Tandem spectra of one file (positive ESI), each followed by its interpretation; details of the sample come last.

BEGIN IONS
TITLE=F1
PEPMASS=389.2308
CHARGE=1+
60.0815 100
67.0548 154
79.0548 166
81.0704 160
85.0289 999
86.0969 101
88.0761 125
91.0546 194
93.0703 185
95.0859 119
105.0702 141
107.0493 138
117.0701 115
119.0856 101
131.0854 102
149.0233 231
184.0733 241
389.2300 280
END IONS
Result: Fragments with one fitting formula: 131.0854 C10H11+, 119.0856 C9H11+, 117.0701 C9H9+, 105.0702 C8H9+, 95.0859 C7H11+, 93.0703 C7H9+, 91.0546 C7H7+, 88.0761 C4H10NO+, 86.0969 C5H12N+, 85.0289 C4H5O2+, 81.0704 C6H9+, 79.0548 C6H7+, 67.0548 C5H7+, 60.0815 C3H10N+. Commonly read as 91.0546 (benzyl or tropylium), 85.0289 (the acylcarnitine marker), though other structures fit. It comes off at 2.7 min.

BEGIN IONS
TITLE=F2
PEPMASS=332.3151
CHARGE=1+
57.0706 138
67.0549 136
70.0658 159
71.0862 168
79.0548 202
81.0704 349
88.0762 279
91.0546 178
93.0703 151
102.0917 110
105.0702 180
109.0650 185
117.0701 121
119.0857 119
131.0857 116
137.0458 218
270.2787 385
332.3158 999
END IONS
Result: Best ion formula, uncertain: C19H42NO3+. This scan alone may not settle the call. Confidence 0.72. It comes off at 2.7 min.
Fragment ions: 57.0706: C4H9+; 67.0549: C5H7+; 70.0658: C4H8N+; 71.0862: C5H11+; 79.0548: C6H7+; 81.0704: C6H9+; 88.0762: C4H10NO+; 91.0546: C7H7+; 93.0703: C7H9+; 102.0917: C5H12NO+; 105.0702: C8H9+; 109.0650: C7H9O+; 119.0857: C9H11+; 270.2787: C17H36NO+; 332.3158: C19H42NO3+ (precursor)

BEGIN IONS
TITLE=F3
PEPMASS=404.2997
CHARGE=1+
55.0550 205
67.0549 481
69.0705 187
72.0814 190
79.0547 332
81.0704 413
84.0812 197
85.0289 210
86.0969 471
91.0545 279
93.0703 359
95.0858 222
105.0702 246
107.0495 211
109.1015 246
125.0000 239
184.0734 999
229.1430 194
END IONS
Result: Fragments with one fitting formula: 109.1015 C8H13+, 107.0495 C7H7O+, 105.0702 C8H9+, 95.0858 C7H11+, 93.0703 C7H9+, 91.0545 C7H7+, 86.0969 C5H12N+, 85.0289 C4H5O2+, 84.0812 C5H10N+, 81.0704 C6H9+, 79.0547 C6H7+, 72.0814 C4H10N+, 69.0705 C5H9+, 67.0549 C5H7+, 55.0550 C4H7+. Commonly read as 91.0545 (benzyl or tropylium), 84.0812 (lysine or pipecolate immonium), though other structures fit. It comes off at 2.7 min.

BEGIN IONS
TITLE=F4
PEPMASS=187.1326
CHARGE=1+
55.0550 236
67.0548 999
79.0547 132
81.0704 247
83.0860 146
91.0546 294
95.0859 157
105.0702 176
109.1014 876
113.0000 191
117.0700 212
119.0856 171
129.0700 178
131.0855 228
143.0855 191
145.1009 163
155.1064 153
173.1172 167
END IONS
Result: C10H19O3+; most likely C10H18O3 as [M+H]+. No structure assigned. Confidence 0.86. It comes off at 2.7 min.
Fragment ions: 55.0550: C4H7+; 67.0548: C5H7+; 79.0547: C6H7+; 81.0704: C6H9+; 83.0860: C6H11+; 91.0546: C7H7+; 95.0859: C7H11+; 105.0702: C8H9+; 109.1014: C8H13+; 117.0700: C9H9+; 119.0856: C9H11+; 155.1064: C9H15O2+; 173.1172: C9H17O3+

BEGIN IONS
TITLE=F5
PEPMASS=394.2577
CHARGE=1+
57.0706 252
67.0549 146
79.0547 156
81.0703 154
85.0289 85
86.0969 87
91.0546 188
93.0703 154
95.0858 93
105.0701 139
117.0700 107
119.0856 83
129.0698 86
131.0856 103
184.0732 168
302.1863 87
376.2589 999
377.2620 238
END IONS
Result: C22H36NO5+; most likely C22H32O5 as [M+NH4]+. No structure assigned. Confidence 0.76. It comes off at 2.7 min.
Fragment ions: 57.0706: C4H9+; 67.0549: C5H7+; 79.0547: C6H7+; 81.0703: C6H9+; 85.0289: C4H5O2+; 91.0546: C7H7+; 93.0703: C7H9+; 95.0858: C7H11+; 105.0701: C8H9+; 117.0700: C9H9+; 119.0856: C9H11+; 129.0698: C10H9+; 131.0856: C10H11+; 184.0732: C9H12O4+•

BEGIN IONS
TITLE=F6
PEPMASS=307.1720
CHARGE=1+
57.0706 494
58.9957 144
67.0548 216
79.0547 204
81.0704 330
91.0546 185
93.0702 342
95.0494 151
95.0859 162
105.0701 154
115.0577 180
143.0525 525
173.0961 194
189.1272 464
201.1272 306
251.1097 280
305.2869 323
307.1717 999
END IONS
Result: Neutral losses: C4H8 to 251.1097. Fragments with one fitting formula: 105.0701 C8H9+, 95.0859 C7H11+, 95.0494 C6H7O+, 93.0702 C7H9+, 91.0546 C7H7+, 81.0704 C6H9+, 79.0547 C6H7+, 67.0548 C5H7+, 57.0706 C4H9+. Commonly read as 91.0546 (benzyl or tropylium), though other structures fit. It comes off at 2.7 min.

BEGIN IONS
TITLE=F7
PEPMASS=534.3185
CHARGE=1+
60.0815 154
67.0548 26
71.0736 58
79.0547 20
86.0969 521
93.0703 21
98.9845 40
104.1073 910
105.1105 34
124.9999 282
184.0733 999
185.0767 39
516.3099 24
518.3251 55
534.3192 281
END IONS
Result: Probably PC 18:2, C26H48NO8P, as [M+H]+. Confidence 0.71. It comes off at 2.7 min.
Fragment ions: 60.0815: C3H10N+; 86.0969: C5H12N+; 98.9845: H4O4P+; 104.1073: C5H14NO+; 124.9999: C2H6O4P+; 184.0733: C5H15NO4P+; 534.3192: C26H49NO8P+ (precursor)

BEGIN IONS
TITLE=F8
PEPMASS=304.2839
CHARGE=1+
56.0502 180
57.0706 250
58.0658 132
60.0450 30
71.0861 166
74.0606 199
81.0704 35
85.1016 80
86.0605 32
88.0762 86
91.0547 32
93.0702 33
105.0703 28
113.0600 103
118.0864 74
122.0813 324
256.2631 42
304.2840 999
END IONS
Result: C17H38NO3+; most likely C17H37NO3 as [M+H]+. No structure assigned. Confidence 0.72. It comes off at 2.7 min.
Fragment ions: 56.0502: C3H6N+; 57.0706: C4H9+; 58.0658: C3H8N+; 60.0450: C2H6NO+; 71.0861: C5H11+; 74.0606: C3H8NO+; 81.0704: C6H9+; 85.1016: C6H13+; 86.0605: C4H8NO+; 88.0762: C4H10NO+; 91.0547: C7H7+; 93.0702: C7H9+; 105.0703: C8H9+; 113.0600: C6H9O2+; 118.0864: C5H12NO2+; 122.0813: C4H12NO3+; 256.2631: C16H34NO+; 304.2840: C17H38NO3+ (precursor)
Structure candidates for C17H37NO3 [M+H]+, most likely first: N,N-bis(2-hydroxyethyl)tridecan-1-amine oxide, CCCCCCCCCCCCC[N+]([O-])(CCO)CCO (0.53); other (0.47)

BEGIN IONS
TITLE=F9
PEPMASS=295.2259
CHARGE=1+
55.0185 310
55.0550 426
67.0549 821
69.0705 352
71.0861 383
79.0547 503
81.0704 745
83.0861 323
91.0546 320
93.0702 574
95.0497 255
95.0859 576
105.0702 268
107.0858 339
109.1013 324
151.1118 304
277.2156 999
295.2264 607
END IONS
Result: Ion formula C18H31O3+; adduct and structure open. Confidence 1.00. It comes off at 2.7 min.
Fragment ions: 55.0185: C3H3O+; 55.0550: C4H7+; 67.0549: C5H7+; 69.0705: C5H9+; 71.0861: C5H11+; 79.0547: C6H7+; 81.0704: C6H9+; 83.0861: C6H11+; 91.0546: C7H7+; 93.0702: C7H9+; 95.0497: C6H7O+; 95.0859: C7H11+; 105.0702: C8H9+; 107.0858: C8H11+; 109.1013: C8H13+; 151.1118: C10H15O+; 295.2264: C18H31O3+ (precursor)

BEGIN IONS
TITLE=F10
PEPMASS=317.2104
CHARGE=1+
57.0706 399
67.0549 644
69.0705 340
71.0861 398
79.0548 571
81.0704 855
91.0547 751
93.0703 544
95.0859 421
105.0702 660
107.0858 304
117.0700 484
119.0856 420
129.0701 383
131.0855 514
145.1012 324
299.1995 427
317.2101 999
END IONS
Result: Fragments with one fitting formula: 145.1012 C11H13+, 131.0855 C10H11+, 129.0701 C10H9+, 119.0856 C9H11+, 117.0700 C9H9+, 107.0858 C8H11+, 105.0702 C8H9+, 95.0859 C7H11+, 93.0703 C7H9+, 91.0547 C7H7+, 81.0704 C6H9+, 79.0548 C6H7+, 71.0861 C5H11+, 69.0705 C5H9+, 67.0549 C5H7+, 57.0706 C4H9+. Commonly read as 91.0547 (benzyl or tropylium), though other structures fit. It comes off at 2.7 min.

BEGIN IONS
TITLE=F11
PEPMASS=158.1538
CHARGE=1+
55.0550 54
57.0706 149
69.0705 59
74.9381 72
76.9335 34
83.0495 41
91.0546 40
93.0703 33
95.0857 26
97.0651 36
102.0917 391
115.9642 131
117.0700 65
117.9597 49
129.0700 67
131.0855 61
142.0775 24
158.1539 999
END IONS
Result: C9H20NO+; most likely C9H19NO as [M+H]+. No structure assigned. Confidence 0.83. It comes off at 2.6 min.
Fragment ions: 55.0550: C4H7+; 57.0706: C4H9+; 69.0705: C5H9+; 83.0495: C5H7O+; 95.0857: C7H11+; 102.0917: C5H12NO+; 158.1539: C9H20NO+ (precursor)

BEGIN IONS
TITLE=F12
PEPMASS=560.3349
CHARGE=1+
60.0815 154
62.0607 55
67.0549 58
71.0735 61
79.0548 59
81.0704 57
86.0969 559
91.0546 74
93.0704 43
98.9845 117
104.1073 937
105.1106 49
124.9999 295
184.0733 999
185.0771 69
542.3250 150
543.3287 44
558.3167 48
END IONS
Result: C28H51NO8P+; most likely C28H50NO8P as [M+H]+. No structure assigned. Class: Glycerophospholipids. Confidence 0.98. It comes off at 2.6 min.
Fragment ions: 60.0815: C3H10N+; 62.0607: C2H8NO+; 67.0549: C5H7+; 79.0548: C6H7+; 81.0704: C6H9+; 86.0969: C5H12N+; 91.0546: C7H7+; 93.0704: C7H9+; 98.9845: H4O4P+; 104.1073: C5H14NO+; 124.9999: C2H6O4P+; 184.0733: C5H15NO4P+; 542.3250: C28H49NO7P+

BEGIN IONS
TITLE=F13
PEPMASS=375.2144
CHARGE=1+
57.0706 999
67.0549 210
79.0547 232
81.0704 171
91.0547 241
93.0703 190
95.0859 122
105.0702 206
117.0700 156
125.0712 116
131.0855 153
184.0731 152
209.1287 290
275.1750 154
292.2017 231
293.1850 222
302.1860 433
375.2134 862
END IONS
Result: Fragments with one fitting formula: 131.0855 C10H11+, 117.0700 C9H9+, 105.0702 C8H9+, 95.0859 C7H11+, 93.0703 C7H9+, 91.0547 C7H7+, 81.0704 C6H9+, 79.0547 C6H7+, 67.0549 C5H7+, 57.0706 C4H9+. Commonly read as 91.0547 (benzyl or tropylium), though other structures fit. It comes off at 2.7 min.

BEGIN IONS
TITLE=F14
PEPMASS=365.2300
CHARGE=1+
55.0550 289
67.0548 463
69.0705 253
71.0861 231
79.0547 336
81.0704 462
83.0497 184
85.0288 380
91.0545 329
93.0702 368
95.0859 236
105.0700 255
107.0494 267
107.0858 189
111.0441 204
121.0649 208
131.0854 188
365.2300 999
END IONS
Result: Fragments with one fitting formula: 131.0854 C10H11+, 107.0858 C8H11+, 107.0494 C7H7O+, 105.0700 C8H9+, 95.0859 C7H11+, 93.0702 C7H9+, 91.0545 C7H7+, 85.0288 C4H5O2+, 83.0497 C5H7O+, 81.0704 C6H9+, 79.0547 C6H7+, 71.0861 C5H11+, 69.0705 C5H9+, 67.0548 C5H7+, 55.0550 C4H7+. Commonly read as 91.0545 (benzyl or tropylium), though other structures fit. It comes off at 2.7 min.

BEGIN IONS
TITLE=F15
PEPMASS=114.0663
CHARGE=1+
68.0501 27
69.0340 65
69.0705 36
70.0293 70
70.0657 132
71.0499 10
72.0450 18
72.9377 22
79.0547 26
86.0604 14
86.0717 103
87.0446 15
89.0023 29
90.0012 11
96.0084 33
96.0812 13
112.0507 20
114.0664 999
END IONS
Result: C4H8N3O+; most likely C4H7N3O as [M+H]+. No structure assigned. It comes off at 2.6 min.

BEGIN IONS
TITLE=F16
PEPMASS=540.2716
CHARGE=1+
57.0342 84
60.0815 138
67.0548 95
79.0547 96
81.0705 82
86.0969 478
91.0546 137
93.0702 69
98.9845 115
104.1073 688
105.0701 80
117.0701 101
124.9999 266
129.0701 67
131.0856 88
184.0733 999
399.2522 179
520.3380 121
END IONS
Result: Tentative formulas, best first: C27H43NO8P+ (90% of fragment height). The first would be C27H42NO8P as [M+H]+. Assuming C27H43NO8P+: peaks explained: 184.0733 C5H15NO4P+, 131.0856 C10H11+, 129.0701 C10H9+, 124.9999 C2H6O4P+, 117.0701 C9H9+, 105.0701 C8H9+, 104.1073 C5H14NO+, 98.9845 H4O4P+, 93.0702 C7H9+, 91.0546 C7H7+, 86.0969 C5H12N+, 81.0705 C6H9+, 79.0547 C6H7+, 67.0548 C5H7+, 60.0815 C3H10N+, 57.0342 C3H5O+. It comes off at 2.6 min.

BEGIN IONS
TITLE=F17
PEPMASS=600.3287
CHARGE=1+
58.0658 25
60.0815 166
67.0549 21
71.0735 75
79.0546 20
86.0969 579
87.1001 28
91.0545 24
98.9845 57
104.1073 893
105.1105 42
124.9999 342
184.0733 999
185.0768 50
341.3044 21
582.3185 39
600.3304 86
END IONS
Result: C30H51NO9P+; most likely C30H50NO9P as [M+H]+. No structure assigned. Class: Glycerophospholipids. Confidence 0.74. It comes off at 2.7 min.
Fragment ions: 60.0815: C3H10N+; 86.0969: C5H12N+; 98.9845: H4O4P+; 104.1073: C5H14NO+; 124.9999: C2H6O4P+; 184.0733: C5H15NO4P+; 600.3304: C30H51NO9P+ (precursor)

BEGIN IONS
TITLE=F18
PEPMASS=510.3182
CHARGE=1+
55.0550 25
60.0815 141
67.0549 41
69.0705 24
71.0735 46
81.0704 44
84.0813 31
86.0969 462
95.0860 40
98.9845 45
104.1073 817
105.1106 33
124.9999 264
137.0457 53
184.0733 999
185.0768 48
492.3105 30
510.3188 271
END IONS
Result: A weak lead: LPC 16:1;O, C24H48NO8P, [M+H]+. Confidence 0.96. It comes off at 2.7 min.
Fragment ions: 60.0815: C3H10N+; 67.0549: C5H7+; 81.0704: C6H9+; 86.0969: C5H12N+; 98.9845: H4O4P+; 104.1073: C5H14NO+; 124.9999: C2H6O4P+; 137.0457: C4H9O5+; 184.0733: C5H15NO4P+; 510.3188: C24H49NO8P+ (precursor)

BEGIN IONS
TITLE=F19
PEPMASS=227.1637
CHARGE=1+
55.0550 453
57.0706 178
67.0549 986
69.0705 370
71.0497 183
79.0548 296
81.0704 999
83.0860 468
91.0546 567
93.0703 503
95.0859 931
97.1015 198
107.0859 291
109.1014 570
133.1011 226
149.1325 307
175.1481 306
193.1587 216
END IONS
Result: Fragments with one fitting formula: 149.1325 C11H17+, 109.1014 C8H13+, 107.0859 C8H11+, 97.1015 C7H13+, 95.0859 C7H11+, 93.0703 C7H9+, 83.0860 C6H11+, 81.0704 C6H9+, 79.0548 C6H7+, 71.0497 C4H7O+, 69.0705 C5H9+, 67.0549 C5H7+, 57.0706 C4H9+, 55.0550 C4H7+. It comes off at 2.7 min.

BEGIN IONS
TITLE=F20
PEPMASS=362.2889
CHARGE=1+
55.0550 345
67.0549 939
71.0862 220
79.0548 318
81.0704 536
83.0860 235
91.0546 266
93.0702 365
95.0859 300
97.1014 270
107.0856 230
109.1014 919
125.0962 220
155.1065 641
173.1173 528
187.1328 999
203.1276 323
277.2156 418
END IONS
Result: C19H40NO5+; most likely C19H36O5 as [M+NH4]+. No structure assigned. Class: Fatty Acyls. Confidence 0.98. It comes off at 2.7 min.
Fragment ions: 55.0550: C4H7+; 67.0549: C5H7+; 71.0862: C5H11+; 79.0548: C6H7+; 81.0704: C6H9+; 83.0860: C6H11+; 91.0546: C7H7+; 93.0702: C7H9+; 95.0859: C7H11+; 97.1014: C7H13+; 107.0856: C8H11+; 109.1014: C8H13+; 125.0962: C8H13O+; 155.1065: C9H15O2+; 173.1173: C9H17O3+; 187.1328: C10H19O3+; 203.1276: C10H19O4+

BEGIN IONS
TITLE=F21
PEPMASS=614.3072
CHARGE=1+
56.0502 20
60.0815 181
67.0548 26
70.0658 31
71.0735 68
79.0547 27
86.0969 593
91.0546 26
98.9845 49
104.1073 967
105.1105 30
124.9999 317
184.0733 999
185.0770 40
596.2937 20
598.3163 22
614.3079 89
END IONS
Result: Best ion formula, uncertain: C30H49NO10P+. Class: Glycerophospholipids. Confidence 0.90. It comes off at 2.7 min.
Fragment ions: 60.0815: C3H10N+; 86.0969: C5H12N+; 98.9845: H4O4P+; 104.1073: C5H14NO+; 124.9999: C2H6O4P+; 184.0733: C5H15NO4P+; 614.3079: C30H49NO10P+ (precursor)

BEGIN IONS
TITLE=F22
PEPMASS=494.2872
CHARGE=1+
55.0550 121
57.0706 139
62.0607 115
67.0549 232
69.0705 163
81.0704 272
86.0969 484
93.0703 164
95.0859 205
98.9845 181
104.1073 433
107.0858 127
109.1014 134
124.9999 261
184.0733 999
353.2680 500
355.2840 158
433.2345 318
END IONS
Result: Best ion formula, uncertain: C23H45NO8P+. Class: Glycerophospholipids. Confidence 0.89. It comes off at 2.7 min.
Fragment ions: 55.0550: C4H7+; 57.0706: C4H9+; 62.0607: C2H8NO+; 67.0549: C5H7+; 69.0705: C5H9+; 81.0704: C6H9+; 86.0969: C5H12N+; 93.0703: C7H9+; 95.0859: C7H11+; 98.9845: H4O4P+; 104.1073: C5H14NO+; 107.0858: C8H11+; 109.1014: C8H13+; 124.9999: C2H6O4P+; 184.0733: C5H15NO4P+; 353.2680: C21H37O4+; 355.2840: C21H39O4+; 433.2345: C21H38O7P+

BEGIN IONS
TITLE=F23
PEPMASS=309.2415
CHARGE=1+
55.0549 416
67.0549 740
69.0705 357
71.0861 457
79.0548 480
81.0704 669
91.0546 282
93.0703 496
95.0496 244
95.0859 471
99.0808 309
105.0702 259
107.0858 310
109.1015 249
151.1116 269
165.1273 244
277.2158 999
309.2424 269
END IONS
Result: A weak lead: FA 18:3;O methyl ester, C19H32O3, [M+H]+. Confidence 0.63. It comes off at 2.7 min.
Fragment ions: 55.0549: C4H7+; 67.0549: C5H7+; 69.0705: C5H9+; 71.0861: C5H11+; 79.0548: C6H7+; 81.0704: C6H9+; 91.0546: C7H7+; 93.0703: C7H9+; 95.0496: C6H7O+; 95.0859: C7H11+; 99.0808: C6H11O+; 105.0702: C8H9+; 107.0858: C8H11+; 109.1015: C8H13+; 151.1116: C10H15O+; 165.1273: C11H17O+; 277.2158: C18H29O2+; 309.2424: C19H33O3+ (precursor)

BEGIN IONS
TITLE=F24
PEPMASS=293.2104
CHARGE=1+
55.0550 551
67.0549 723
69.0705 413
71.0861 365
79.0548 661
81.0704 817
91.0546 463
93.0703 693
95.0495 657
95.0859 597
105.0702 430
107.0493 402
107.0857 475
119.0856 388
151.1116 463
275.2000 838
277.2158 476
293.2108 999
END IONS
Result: Ion formula C18H29O3+; adduct and structure open. Class: Fatty Acyls. Confidence 1.00. It comes off at 2.7 min.
Fragment ions: 55.0550: C4H7+; 67.0549: C5H7+; 69.0705: C5H9+; 71.0861: C5H11+; 79.0548: C6H7+; 81.0704: C6H9+; 91.0546: C7H7+; 93.0703: C7H9+; 95.0495: C6H7O+; 95.0859: C7H11+; 105.0702: C8H9+; 107.0493: C7H7O+; 107.0857: C8H11+; 119.0856: C9H11+; 151.1116: C10H15O+; 293.2108: C18H29O3+ (precursor)

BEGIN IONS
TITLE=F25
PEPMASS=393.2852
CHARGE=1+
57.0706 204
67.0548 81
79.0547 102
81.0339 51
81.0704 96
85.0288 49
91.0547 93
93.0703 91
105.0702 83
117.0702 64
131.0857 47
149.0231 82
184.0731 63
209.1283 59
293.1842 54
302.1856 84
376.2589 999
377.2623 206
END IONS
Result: Best ion formula, uncertain: C21H37N4O3+. This scan alone may not settle the call. Confidence 0.76. It comes off at 2.7 min.
Fragment ions: 57.0706: C4H9+; 67.0548: C5H7+; 79.0547: C6H7+; 81.0339: C5H5O+; 81.0704: C6H9+; 85.0288: C4H5O2+; 91.0547: C7H7+; 93.0703: C7H9+; 105.0702: C8H9+; 117.0702: C9H9+; 131.0857: C10H11+; 149.0231: C8H5O3+; 184.0731: C7H10N3O3+; 209.1283: C11H17N2O2+; 376.2589: C21H34N3O3+

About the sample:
Species: Mus musculus
Instrument: Q Exactive
Sample metadata: method: C8 column, positive mode, Q Exactive; extract: methanol-water (1:1); material: heart slices; latitude and longitude as deposited: 35.19 N, 97.44 W; treatment: carnitine
Dataset: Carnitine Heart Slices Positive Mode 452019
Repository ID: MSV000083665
